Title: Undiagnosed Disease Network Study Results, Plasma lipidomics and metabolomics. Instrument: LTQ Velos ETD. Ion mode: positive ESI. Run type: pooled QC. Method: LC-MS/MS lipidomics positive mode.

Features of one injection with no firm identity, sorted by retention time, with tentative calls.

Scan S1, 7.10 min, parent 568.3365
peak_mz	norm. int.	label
509.2640	1000	C25H43NaO7P+ (C3H9N lost)
146.9819	704	C2H5NaO4P+
363.2895	294	C23H39O3+
568.3386	286	C28H52NNaO7P+ precursor
385.2718	157
455.2169	76	C21H37NaO7P+ (C7H15N lost)
104.1069	33
184.0734	26
456.2206	20
ID: Probably LPC 20:3, C28H52NO7P, as [M+Na]+. This scan alone may not settle the call.

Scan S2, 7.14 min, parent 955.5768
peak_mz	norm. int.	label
478.2330	1000	C18H42NO9P2+
460.2297	159
337.1790	103	C22H25O3+
894.3300	23
ID: A weak lead: LPE 18:2, C23H44NO7P, [2M+H]+. This ion alone may not settle the call.

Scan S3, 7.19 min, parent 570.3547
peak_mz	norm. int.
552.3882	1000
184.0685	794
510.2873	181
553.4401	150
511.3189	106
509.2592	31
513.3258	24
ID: Composition C30H53NO7P+; not identified further. This scan alone may not settle the call. Much of the strong signal is not assigned to this ion.

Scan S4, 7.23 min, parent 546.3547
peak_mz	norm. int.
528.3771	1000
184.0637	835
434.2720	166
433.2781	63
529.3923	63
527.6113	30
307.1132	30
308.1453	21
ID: Ion formula probably C28H53NO7P+. This scan alone may not settle the call. Much of the strong signal is not assigned to this ion.

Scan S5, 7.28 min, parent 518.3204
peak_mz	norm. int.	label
146.9817	1000	C2H5NaO4P+
459.2480	933	C21H41NaO7P+ (C3H9N lost)
313.2736	696	C19H37O3+
518.3213	192	C24H50NNaO7P+ precursor
335.2556	29
104.1068	21
ID: A weak lead: LPC 16:0, C24H50NO7P, [M+Na]+.

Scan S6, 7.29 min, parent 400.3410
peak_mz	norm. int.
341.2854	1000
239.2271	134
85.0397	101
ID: Composition C23H46NO4+; not identified further. This scan alone may not settle the call. Much of the strong signal is not assigned to this ion.

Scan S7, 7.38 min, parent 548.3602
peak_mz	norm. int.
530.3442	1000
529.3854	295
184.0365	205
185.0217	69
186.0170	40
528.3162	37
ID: Ion formula probably C28H53NO7P+. What was isolated is the M+2 isotope of that ion.

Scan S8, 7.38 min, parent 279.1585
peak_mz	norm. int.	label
149.0231	1000	C8H5O3+ (C8H18O lost)
95.0852	122	C7H11+ (C9H12O4 lost)
109.1009	72	C8H13+ (C8H10O4 lost)
123.1167	59	C9H15+ (C7H8O4 lost)
137.1329	53	C10H17+ (C6H6O4 lost)
261.2196	46
121.1011	37
236.2379	30
173.1314	30
209.1539	26
90.0470	25
181.1255	24
135.1157	23
273.8230	22
ID: [M+H]+ of C16H22O4; a weak lead is Dibutyl phthalate, CCCCOC(=O)c1ccccc1C(=O)OCCCC or something close to it. Class: Benzene and substituted derivatives.
Candidates for C16H22O4 [M+H]+, with the chance of each: Dibutyl phthalate, CCCCOC(=O)c1ccccc1C(=O)OCCCC (0.50); Diisobutyl phthalate, CC(C)COC(=O)c1ccccc1C(=O)OCC(C)C (0.07); MEHP, CCCCC(CC)COC(=O)c1ccccc1C(=O)O (0.05); something else (0.38)

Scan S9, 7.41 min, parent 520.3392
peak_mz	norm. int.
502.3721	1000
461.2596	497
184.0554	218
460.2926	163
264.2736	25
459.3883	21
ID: Ion formula probably C26H51NO7P+. This scan alone may not settle the call. Much of the strong signal is not assigned to this ion.

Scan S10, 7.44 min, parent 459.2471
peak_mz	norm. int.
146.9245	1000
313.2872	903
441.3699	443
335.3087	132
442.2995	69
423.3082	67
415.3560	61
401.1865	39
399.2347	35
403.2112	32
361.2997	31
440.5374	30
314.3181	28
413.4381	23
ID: Ion formula probably C21H41NaO7P+. This scan alone may not settle the call. Much of the strong signal is not assigned to this ion.

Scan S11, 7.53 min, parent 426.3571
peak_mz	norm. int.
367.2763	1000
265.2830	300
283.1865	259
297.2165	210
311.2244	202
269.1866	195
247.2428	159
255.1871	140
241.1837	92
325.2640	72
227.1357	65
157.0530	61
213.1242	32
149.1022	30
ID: Ion formula probably C25H48NO4+. Much of the strong signal is not assigned to this ion.

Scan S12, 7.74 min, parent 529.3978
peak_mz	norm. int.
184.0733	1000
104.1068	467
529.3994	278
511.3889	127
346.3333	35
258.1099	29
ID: Losses from the precursor: H2O to 511.3889. Candidate ion formulas, none certain: C32H53N2O4+ 0.67. Top candidate: [M+H]+ of C32H52N2O4. If C32H53N2O4+: main product ions: 511.3889 C32H51N2O3+, 104.1068 C5H14NO+. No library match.

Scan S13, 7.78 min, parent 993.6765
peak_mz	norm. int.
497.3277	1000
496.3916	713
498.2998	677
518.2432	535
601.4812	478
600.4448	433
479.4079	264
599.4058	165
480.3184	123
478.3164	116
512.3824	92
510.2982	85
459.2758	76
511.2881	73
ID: Ion formula probably C48H101N2O14P2+. What was isolated is the M+2 isotope of that ion.

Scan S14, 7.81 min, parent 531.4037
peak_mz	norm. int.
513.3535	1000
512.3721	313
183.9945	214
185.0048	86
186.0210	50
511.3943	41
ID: Ion formula probably C33H55O5+. This scan alone may not settle the call. Much of the strong signal is not assigned to this ion.

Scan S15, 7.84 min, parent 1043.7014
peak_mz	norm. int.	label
522.3552	1000
184.0732	890	C5H15NO4P+
104.1068	510	C5H14NO+
504.3446	185	C26H51NO6P+
258.1099	31
339.2889	26
124.9997	24
ID: Composition C52H105N2O14P2+; not identified further. Class: Glycerophospholipids.
